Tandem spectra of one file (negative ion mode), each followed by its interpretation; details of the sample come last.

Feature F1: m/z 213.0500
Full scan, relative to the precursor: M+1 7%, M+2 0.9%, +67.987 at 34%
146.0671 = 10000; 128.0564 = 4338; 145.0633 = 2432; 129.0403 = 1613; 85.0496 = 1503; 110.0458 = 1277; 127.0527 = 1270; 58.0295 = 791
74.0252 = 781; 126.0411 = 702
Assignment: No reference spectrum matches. Formula: undetermined. tR 12.0 min. Collision energy 53.

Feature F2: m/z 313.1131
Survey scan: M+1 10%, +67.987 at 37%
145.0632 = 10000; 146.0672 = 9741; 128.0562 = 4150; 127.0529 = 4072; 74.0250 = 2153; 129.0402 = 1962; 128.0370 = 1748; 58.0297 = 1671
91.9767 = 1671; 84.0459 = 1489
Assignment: Ion formula probably C10H18N4NaO6-. Another ion of the same compound would help confirm this. Estimated probability 0.90. tR 12.0 min. Collision energy 53.
Fragment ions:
58.0297: C2H4NO-
74.0250: C2H4NO2-
84.0459: C4H6NO-

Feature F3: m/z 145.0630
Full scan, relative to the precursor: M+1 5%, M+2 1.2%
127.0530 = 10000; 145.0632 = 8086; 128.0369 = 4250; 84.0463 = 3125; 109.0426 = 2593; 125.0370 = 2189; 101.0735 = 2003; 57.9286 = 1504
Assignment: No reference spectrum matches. Formula: undetermined. Losses from the precursor: NH3 to 128.0369, H2O to 127.0530, 2 H2O to 109.0426, CO2 to 101.0735. tR 12.3 min. Collision energy 53.

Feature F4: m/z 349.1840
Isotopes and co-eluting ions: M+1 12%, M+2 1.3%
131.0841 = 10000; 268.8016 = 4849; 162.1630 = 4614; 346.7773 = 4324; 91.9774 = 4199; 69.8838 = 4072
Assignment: The ion is C12H25N6O6-. A better scan would help confirm this. Much of the strong signal is not assigned to this ion. tR 12.8 min. Collision energy 53.

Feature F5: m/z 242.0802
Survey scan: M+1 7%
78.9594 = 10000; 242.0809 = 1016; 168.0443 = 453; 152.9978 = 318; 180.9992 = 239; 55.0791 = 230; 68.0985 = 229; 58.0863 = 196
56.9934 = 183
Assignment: Likely formula C7H18NO6P ([M-H]-, ion C7H17NO6P-). Estimated probability 0.82. tR 13.8 min. Collision energy 53.
Fragment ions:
78.9594: O3P-
168.0443: C4H11NO4P- (loss of C3H6O2)
242.0809: C7H17NO6P- precursor

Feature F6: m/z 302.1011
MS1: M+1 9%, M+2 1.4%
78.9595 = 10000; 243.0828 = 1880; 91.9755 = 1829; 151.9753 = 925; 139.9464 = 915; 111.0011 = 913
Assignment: Ion formula probably C9H21NO8P-. Another ion of the same compound would help confirm this. Estimated probability 0.65. tR 13.9 min. Collision energy 53.
Fragment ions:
78.9595: O3P-
151.9753: C2H3NO5P-

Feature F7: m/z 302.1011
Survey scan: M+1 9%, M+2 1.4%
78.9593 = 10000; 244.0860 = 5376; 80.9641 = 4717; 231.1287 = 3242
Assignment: Ion formula probably C9H21NO8P-. Another ion of the same compound would help confirm this. Much of the strong signal is not assigned to this ion. tR 13.9 min. Collision energy 53.

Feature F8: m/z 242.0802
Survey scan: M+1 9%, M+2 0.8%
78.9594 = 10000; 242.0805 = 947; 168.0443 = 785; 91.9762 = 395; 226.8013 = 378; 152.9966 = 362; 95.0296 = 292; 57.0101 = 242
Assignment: Likely formula C7H18NO6P ([M-H]-, ion C7H17NO6P-). Estimated probability 0.82. tR 14.2 min. Collision energy 53.
Fragment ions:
78.9594: O3P-
168.0443: C4H11NO4P- (loss of C3H6O2)
242.0805: C7H17NO6P- precursor

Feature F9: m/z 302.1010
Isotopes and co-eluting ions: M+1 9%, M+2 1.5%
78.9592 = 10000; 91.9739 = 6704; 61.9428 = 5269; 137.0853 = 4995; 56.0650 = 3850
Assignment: The ion is C9H21NO8P-. A better scan would help confirm this. tR 14.3 min. Collision energy 53.

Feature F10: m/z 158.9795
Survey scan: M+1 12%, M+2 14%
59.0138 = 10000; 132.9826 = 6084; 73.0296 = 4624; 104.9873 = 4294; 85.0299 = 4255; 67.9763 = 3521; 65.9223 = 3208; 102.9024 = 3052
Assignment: Reads as inorganic or metal-containing ion. A better scan would help confirm this. Estimated probability 0.78. tR 14.7 min. Collision energy 53.

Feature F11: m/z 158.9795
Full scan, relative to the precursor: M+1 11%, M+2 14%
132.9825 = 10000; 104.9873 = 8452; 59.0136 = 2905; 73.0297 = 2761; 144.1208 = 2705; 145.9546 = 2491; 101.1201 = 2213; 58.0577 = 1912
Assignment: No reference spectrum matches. Formula: undetermined. tR 15.1 min. Collision energy 53.

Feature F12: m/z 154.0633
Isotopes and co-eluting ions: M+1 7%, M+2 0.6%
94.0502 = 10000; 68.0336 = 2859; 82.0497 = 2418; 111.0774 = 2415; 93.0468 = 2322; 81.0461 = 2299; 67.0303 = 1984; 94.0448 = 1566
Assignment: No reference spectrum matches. Formula: undetermined. tR 16.1 min. Collision energy 53.

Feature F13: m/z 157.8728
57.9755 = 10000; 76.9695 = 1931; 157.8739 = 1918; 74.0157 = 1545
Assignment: Reads as inorganic or metal-containing ion. A better scan would help confirm this. Estimated probability 0.78. tR 24.1 min. Collision energy 53.

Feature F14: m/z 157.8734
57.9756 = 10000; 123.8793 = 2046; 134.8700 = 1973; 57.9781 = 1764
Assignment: Reads as inorganic or metal-containing ion. Estimated probability 0.65. tR 27.1 min. Collision energy 53.

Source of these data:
Sample origin: Rattus norvegicus
Acquired on: Thermo Q Exactive Orbitrap
Material: serum
Time: 3 weeks treatment
Health: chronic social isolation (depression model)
Treatment: vehicle (saline)
This injection: group: Chronic social isolation; chromatography: HILIC; SeQuant ZIC-HILIC (150 x 2.1mm,5um)
Data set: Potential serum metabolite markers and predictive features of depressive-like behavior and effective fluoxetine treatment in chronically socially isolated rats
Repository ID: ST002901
